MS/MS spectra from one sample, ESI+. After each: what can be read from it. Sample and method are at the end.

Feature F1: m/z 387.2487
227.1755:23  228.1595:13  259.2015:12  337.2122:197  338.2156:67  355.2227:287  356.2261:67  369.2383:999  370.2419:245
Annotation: No formula scored well. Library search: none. RT = 35.8 min

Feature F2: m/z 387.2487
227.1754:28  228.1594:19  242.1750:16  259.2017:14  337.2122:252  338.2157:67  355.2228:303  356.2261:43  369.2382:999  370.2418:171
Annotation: No formula scored well. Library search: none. RT = 36.9 min

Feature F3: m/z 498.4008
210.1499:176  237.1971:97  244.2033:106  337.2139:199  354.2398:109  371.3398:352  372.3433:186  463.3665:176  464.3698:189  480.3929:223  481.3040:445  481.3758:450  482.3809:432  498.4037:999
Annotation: No formula scored well. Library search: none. RT = 37.3 min

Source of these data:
Source given for the study: environmental samples
Mass spectrometer: LTQ Orbitrap Velos Pro
This injection: health: hydraulic fracturing unimpacted; microcosm type: biotic; setting: West Elk stream; treatment: DBNPA biocide; time: day 7; material: stream water
Project: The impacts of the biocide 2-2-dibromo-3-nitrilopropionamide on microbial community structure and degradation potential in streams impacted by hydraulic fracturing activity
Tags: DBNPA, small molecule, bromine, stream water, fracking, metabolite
